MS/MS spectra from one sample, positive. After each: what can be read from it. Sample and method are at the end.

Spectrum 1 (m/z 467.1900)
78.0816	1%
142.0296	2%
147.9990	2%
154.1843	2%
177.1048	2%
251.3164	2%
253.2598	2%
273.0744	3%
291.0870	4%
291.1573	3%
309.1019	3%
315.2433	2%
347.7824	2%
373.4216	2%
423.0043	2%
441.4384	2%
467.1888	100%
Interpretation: Ion formula probably C21H32NaO10+. A better scan would help confirm this. CE 20.

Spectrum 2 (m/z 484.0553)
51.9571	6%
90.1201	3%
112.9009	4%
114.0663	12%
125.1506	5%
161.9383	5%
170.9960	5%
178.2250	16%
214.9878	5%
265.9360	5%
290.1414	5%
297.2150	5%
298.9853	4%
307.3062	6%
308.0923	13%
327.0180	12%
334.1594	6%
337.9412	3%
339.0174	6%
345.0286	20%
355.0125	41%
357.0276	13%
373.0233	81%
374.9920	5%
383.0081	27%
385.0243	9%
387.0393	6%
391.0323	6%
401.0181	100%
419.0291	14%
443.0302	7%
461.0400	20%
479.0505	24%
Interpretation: Neutral losses: C5H7NO3 to 355.0125. Small ions: 114.0663 C4H8N3O+. No confident formula. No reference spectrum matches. CE 20.

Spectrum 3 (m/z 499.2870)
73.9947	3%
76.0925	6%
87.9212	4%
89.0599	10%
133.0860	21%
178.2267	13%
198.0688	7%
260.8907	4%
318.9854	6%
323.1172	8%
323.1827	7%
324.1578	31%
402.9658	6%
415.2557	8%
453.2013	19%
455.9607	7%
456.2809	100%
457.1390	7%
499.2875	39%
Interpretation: Neutral losses: HNCO to 456.2809. Small ions: 133.0860 C6H13O3+, 89.0599 C4H9O2+. No confident formula. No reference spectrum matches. CE 20.

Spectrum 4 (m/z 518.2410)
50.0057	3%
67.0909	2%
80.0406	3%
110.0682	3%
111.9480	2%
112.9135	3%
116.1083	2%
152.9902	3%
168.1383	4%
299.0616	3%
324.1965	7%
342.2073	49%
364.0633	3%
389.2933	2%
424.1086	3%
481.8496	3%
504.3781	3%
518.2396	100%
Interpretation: Ion formula probably C27H36NO9+. A better scan would help confirm this. (p = 0.62). CE 20.
Annotated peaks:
  m/z 518.2396 precursor
  m/z 342.2073 C21H28NO3+
  m/z 324.1965 C21H26NO2+
  m/z 168.1383 C10H18NO+

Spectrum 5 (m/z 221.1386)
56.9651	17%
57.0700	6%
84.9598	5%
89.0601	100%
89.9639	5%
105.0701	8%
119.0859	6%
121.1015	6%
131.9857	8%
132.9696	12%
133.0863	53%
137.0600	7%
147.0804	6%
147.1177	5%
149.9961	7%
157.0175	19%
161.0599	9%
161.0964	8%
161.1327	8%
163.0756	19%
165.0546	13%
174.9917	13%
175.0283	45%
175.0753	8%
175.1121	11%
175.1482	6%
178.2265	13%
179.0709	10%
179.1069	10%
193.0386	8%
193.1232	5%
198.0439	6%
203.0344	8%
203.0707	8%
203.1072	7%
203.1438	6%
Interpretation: Ion C10H21O5+, likely [M+H]+ of C10H20O5; structure open. CE 25.

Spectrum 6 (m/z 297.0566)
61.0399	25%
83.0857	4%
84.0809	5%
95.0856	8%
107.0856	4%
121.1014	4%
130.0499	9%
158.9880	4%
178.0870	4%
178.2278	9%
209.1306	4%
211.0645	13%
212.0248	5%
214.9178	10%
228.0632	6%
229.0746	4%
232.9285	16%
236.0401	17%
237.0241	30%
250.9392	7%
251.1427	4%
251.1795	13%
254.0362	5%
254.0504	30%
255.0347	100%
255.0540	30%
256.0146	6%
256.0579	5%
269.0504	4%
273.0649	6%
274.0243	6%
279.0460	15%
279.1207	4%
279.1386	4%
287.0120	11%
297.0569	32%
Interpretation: Neutral losses: H2O to 279.0460, HNCO to 254.0504. Candidate ion formulas, none certain: C8H13N2O10+ 0.81. If right, neutral C8H12N2O10, [M+H]+. Assuming C8H13N2O10+: fragment formulas: 279.0460 C8H11N2O9+, 255.0347 C7H11O10+, 254.0504 C7H12NO9+, 237.0241 C7H9O9+, 236.0401 C7H10NO8+, 130.0499 C5H8NO3+, 84.0809 C5H10N+, 83.0857 C6H11+. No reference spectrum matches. CE 25.

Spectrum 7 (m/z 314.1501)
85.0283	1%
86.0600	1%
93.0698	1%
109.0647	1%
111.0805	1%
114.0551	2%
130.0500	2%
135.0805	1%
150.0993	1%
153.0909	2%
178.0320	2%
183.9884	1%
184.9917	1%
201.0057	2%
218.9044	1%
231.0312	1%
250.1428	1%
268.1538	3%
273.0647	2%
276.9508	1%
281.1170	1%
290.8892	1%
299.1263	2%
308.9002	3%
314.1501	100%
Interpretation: Small ions: 135.0805 C9H11O+, 130.0500 C5H8NO3+, 114.0551 C5H8NO2+, 111.0805 C7H11O+, 109.0647 C7H9O+, 93.0698 C7H9+, 86.0600 C4H8NO+, 85.0283 C4H5O2+. No confident formula. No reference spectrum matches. CE 25.

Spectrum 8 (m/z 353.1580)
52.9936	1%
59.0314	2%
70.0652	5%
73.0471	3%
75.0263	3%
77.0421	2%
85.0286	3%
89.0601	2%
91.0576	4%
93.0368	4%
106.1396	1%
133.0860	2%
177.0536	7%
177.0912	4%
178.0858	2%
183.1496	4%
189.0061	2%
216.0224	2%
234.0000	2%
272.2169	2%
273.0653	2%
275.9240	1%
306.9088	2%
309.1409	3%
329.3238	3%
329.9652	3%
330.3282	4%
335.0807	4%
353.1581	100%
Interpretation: Small ions: 133.0860 C6H13O3+, 89.0601 C4H9O2+, 85.0286 C4H5O2+, 70.0652 C4H8N+. No confident formula. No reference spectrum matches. CE 25.

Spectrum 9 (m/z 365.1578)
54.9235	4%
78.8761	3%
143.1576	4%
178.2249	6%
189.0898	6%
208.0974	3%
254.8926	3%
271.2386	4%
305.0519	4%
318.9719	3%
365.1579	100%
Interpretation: Ion formula C14H30KO8+; adduct and structure open. Another ion of the same compound would help confirm this. CE 25.

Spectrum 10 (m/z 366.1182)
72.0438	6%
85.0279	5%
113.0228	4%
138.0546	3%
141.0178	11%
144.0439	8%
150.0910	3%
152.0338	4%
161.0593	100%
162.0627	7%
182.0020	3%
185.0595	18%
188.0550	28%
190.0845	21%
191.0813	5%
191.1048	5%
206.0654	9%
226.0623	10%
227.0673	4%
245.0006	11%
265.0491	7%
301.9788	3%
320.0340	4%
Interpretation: Ion formula probably C17H20NO8+. (p = 0.71). CE 25.
Annotated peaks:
  m/z 265.0491 C16H9O4+
  m/z 206.0654 C7H12NO6+
  m/z 188.0550 C7H10NO5+
  m/z 185.0595 C12H9O2+
  m/z 161.0593 C10H9O2+
  m/z 144.0439 C9H6NO+
  m/z 141.0178 C6H5O4+
  m/z 85.0279 C4H5O2+
  m/z 72.0438 C3H6NO+

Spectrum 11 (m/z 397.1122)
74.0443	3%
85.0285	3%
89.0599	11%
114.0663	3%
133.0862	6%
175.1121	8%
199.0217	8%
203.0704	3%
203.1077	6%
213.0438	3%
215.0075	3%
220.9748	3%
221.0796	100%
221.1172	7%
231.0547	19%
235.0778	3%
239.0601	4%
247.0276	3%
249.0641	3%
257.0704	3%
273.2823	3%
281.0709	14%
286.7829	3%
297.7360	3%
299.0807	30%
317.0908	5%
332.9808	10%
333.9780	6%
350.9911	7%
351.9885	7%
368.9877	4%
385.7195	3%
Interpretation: Ion C16H22NaO10+, likely [M+Na]+ of C16H22O10; structure open. A better scan would help confirm this. (p = 0.70). CE 25.
Annotated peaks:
  m/z 221.1172 C13H17O3+
  m/z 221.0796 C10H14NaO4+
  m/z 203.1077 C13H15O2+
  m/z 199.0217 C6H8NaO6+
  m/z 175.1121 C12H15O+
  m/z 133.0862 C6H13O3+
  m/z 89.0599 C4H9O2+

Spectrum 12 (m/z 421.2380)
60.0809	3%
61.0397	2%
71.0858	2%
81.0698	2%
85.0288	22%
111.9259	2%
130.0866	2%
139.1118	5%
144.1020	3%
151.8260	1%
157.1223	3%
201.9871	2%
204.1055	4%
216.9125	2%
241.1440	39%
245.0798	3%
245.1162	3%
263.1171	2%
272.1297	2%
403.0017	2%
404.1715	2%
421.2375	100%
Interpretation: Small ions: 157.1223 C9H17O2+, 144.1020 C7H14NO2+, 139.1118 C9H15O+, 130.0866 C6H12NO2+, 85.0288 C4H5O2+, 81.0698 C6H9+, 71.0858 C5H11+, 60.0809 C3H10N+. No confident formula. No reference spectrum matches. CE 25.

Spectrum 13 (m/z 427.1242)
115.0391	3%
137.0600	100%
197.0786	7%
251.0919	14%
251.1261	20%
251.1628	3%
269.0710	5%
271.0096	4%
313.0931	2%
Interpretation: Neutral losses: C6H8O6 to 251.0919. Small ions: 137.0600 C8H9O2+. No confident formula. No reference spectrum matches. CE 25.

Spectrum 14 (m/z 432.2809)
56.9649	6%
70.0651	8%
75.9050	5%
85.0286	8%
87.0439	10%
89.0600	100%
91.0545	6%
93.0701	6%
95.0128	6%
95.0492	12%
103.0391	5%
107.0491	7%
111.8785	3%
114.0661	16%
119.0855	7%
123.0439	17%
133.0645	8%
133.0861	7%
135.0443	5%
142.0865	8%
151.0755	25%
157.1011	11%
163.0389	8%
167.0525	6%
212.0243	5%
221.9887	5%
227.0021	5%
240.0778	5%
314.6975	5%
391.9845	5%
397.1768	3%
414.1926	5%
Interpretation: Likely Nonaethylene glycol, OCCOCCOCCOCCOCCOCCOCCOCCOCCO (C18H38O10, [M+NH4]+). Likely class: Organooxygen compounds. A better scan would help confirm this. (p = 0.86). CE 60.
Candidates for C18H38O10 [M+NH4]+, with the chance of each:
  Nonaethylene glycol, OCCOCCOCCOCCOCCOCCOCCOCCOCCO: 0.86
  other: 0.14
Annotated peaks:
  m/z 163.0389 C9H7O3+
  m/z 157.1011 C12H13+
  m/z 151.0755 C9H11O2+
  m/z 135.0443 C8H7O2+
  m/z 133.0861 C6H13O3+
  m/z 133.0645 C9H9O+
  m/z 123.0439 C7H7O2+
  m/z 119.0855 C9H11+
  m/z 107.0491 C7H7O+
  m/z 103.0391 C4H7O3+
  m/z 95.0492 C6H7O+
  m/z 95.0128 C5H3O2+
  m/z 93.0701 C7H9+
  m/z 91.0545 C7H7+
  m/z 89.0600 C4H9O2+
  m/z 87.0439 C4H7O2+
  m/z 85.0286 C4H5O2+

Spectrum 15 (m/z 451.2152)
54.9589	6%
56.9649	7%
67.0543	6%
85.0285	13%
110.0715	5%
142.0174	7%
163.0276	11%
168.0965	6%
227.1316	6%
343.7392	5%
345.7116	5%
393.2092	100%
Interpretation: Small ions: 110.0715 C5H8N3+, 85.0285 C4H5O2+, 67.0543 C5H7+. No confident formula. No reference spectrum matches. CE 60.

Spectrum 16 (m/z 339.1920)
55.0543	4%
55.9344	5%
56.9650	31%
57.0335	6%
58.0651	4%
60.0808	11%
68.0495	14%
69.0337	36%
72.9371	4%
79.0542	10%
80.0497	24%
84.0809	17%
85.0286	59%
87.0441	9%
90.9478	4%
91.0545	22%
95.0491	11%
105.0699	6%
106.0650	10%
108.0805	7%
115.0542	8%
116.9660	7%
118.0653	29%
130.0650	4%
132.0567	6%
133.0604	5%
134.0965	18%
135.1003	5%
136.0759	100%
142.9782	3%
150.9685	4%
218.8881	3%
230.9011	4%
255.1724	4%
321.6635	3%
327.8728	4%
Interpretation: Candidate ion formulas, none certain: C17H27N2O5+ 0.51. Assuming C17H27N2O5+: main product ions: 136.0759 C8H10NO+, 134.0965 C9H12N+, 133.0604 C4H9N2O3+, 130.0650 C9H8N+, 118.0653 C8H8N+, 115.0542 C9H7+, 108.0805 C7H10N+, 106.0650 C7H8N+, 105.0699 C8H9+, 95.0491 C6H7O+, 91.0545 C7H7+, 87.0441 C4H7O2+, 85.0286 C4H5O2+, 84.0809 C5H10N+, 80.0497 C5H6N+, 79.0542 C6H7+, 69.0337 C4H5O+, 68.0495 C4H6N+, 60.0808 C3H10N+, 58.0651 C3H8N+, 57.0335 C3H5O+, 55.0543 C4H7+. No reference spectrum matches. CE 80.

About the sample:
Study organism: Homo sapiens
Data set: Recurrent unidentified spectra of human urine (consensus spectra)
